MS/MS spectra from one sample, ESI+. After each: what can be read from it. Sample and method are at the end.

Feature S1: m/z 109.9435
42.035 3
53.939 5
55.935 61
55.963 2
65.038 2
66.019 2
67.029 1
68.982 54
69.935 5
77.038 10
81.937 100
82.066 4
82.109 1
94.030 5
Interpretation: Reads as inorganic or metal-containing ion.

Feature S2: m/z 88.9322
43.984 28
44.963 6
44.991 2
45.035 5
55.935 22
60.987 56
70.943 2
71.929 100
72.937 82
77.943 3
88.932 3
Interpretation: Reads as inorganic or metal-containing ion.

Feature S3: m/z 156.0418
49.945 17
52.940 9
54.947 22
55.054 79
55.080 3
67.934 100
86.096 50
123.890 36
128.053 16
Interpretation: Formula: undetermined. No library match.

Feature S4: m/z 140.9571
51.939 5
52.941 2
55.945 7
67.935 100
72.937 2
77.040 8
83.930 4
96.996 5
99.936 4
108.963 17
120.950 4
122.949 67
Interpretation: Reads as inorganic or metal-containing ion.

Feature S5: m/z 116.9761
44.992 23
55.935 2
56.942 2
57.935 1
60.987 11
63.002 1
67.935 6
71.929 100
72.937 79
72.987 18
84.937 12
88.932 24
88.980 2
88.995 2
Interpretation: Reads as inorganic or metal-containing ion.

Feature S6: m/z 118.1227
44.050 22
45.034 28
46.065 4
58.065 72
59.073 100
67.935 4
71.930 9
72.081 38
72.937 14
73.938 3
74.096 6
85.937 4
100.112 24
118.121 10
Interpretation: [M+H]+ of C6H15NO, probably N,N-Diethylethanolamine, CCN(CC)CCO. Class: Organonitrogen compounds.
Chance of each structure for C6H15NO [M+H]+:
- N,N-Diethylethanolamine, CCN(CC)CCO 0.79
- other 0.21
Peak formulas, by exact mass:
- 44.050 = C2H6N+ (loss of C4H10O)
- 45.034 = C2H5O+ (loss of C4H11N)
- 58.065 = C3H8N+ (loss of C3H8O)
- 72.081 = C4H10N+ (loss of C2H6O)
- 74.096 = C4H12N+ (loss of C2H4O)
- 100.112 = C6H14N+ (loss of H2O)
- 118.121 = precursor

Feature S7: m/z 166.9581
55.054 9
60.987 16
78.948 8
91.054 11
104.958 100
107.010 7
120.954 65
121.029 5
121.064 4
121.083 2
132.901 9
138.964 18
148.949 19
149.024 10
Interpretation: Reads as inorganic or metal-containing ion.

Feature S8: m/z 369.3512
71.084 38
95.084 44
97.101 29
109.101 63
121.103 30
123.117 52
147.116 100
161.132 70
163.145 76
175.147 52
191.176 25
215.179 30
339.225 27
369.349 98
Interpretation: Tentatively Cholesterol, CC(C)CCCC(C)C1CCC2C3CC=C4CC(O)CCC4(C)C3CCC12C or a related isomer (C27H46O, [M+H-H2O]+).

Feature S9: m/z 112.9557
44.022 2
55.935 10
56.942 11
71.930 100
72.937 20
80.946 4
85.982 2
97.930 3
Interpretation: Reads as inorganic or metal-containing ion.

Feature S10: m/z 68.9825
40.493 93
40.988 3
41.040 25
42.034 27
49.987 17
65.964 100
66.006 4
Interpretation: Reads as inorganic or metal-containing ion.

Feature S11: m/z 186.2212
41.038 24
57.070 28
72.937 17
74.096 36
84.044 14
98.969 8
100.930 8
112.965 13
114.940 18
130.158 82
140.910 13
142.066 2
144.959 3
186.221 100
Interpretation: Best ion formula, uncertain: C12H28N+. This spectrum alone may not be enough to confirm it.
Peak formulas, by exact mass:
- 41.038 = C3H5+
- 57.070 = C4H9+
- 74.096 = C4H12N+
- 130.158 = C8H20N+ (loss of C4H8)
- 186.221 = precursor

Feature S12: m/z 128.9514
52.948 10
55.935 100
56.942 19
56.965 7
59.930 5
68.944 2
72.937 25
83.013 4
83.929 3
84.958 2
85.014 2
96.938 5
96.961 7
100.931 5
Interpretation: Reads as inorganic or metal-containing ion.

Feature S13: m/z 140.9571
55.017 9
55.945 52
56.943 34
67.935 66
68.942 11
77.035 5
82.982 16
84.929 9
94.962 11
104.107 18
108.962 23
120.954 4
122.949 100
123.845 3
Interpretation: Reads as inorganic or metal-containing ion.

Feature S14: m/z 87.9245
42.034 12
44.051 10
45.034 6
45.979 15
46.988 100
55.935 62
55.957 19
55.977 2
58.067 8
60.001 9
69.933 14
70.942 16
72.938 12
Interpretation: Reads as inorganic or metal-containing ion.

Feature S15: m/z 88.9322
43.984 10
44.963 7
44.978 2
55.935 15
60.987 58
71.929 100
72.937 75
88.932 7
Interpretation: Reads as inorganic or metal-containing ion.

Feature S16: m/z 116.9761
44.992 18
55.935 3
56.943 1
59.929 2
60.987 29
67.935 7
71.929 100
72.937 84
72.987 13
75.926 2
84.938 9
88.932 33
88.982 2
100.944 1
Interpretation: Reads as inorganic or metal-containing ion.

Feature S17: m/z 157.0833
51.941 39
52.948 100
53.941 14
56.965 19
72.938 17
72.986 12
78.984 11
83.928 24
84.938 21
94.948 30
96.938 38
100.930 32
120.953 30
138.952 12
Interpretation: Reads as inorganic or metal-containing ion.

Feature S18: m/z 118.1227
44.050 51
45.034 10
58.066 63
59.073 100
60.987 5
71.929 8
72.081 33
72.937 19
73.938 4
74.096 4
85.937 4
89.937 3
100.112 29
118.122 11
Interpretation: [M+H]+ of C6H15NO, probably N,N-Diethylethanolamine, CCN(CC)CCO. Class: Organonitrogen compounds.
Chance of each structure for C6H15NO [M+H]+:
- N,N-Diethylethanolamine, CCN(CC)CCO 0.79
- other 0.21
Peak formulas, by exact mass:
- 44.050 = C2H6N+ (loss of C4H10O)
- 45.034 = C2H5O+ (loss of C4H11N)
- 58.066 = C3H8N+ (loss of C3H8O)
- 72.081 = C4H10N+ (loss of C2H6O)
- 100.112 = C6H14N+ (loss of H2O)
- 118.122 = precursor

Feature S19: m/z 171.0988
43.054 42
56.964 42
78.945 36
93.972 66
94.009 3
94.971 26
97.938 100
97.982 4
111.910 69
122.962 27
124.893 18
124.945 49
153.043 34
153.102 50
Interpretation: Low-mass fragments fit 43.054 C3H7+. Formula: undetermined. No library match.

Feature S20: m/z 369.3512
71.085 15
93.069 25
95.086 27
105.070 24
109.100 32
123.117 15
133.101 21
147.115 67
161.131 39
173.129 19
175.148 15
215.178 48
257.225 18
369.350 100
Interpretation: The ion is C27H45+. Class: Steroids and steroid derivatives.
Peak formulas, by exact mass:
- 71.085 = C5H11+
- 93.069 = C7H9+
- 95.086 = C7H11+
- 105.070 = C8H9+
- 123.117 = C9H15+
- 133.101 = C10H13+
- 175.148 = C13H19+
- 215.178 = C16H23+
- 257.225 = C19H29+
- 369.350 = precursor

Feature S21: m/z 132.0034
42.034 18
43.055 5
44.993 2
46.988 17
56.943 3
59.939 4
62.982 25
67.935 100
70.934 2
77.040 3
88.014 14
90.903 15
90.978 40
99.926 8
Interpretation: Reads as inorganic or metal-containing ion.

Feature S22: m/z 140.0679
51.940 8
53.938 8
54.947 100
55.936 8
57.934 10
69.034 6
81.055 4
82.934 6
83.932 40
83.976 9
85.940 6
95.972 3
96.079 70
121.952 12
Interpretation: Losses from the precursor: CO2 to 96.079. Formula: undetermined. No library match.

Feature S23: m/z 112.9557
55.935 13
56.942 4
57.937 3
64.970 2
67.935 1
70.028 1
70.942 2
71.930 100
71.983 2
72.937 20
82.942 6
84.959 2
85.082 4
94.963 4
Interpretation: Reads as inorganic or metal-containing ion.

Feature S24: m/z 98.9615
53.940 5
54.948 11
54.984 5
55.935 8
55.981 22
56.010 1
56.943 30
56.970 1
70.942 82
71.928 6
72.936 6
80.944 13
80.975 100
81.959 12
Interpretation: Reads as inorganic or metal-containing ion.

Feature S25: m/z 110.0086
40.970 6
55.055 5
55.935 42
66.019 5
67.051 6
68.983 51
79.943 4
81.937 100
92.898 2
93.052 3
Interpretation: Reads as inorganic or metal-containing ion.

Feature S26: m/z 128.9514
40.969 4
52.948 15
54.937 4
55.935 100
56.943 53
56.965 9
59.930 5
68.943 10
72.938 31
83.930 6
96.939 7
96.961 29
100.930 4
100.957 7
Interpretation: Reads as inorganic or metal-containing ion.

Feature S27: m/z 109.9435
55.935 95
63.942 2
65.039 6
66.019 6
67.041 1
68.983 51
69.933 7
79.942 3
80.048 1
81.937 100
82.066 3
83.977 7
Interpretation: Reads as inorganic or metal-containing ion.

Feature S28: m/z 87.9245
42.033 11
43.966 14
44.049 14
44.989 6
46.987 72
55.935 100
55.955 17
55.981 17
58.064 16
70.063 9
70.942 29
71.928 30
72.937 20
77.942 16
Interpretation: Reads as inorganic or metal-containing ion.

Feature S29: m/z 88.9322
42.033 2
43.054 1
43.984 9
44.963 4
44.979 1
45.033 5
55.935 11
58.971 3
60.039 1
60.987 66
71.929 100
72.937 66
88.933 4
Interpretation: Reads as inorganic or metal-containing ion.

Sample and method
Organism or sample type: Homo sapiens
Instrument: 6545 Q-TOF LC/MS
Study: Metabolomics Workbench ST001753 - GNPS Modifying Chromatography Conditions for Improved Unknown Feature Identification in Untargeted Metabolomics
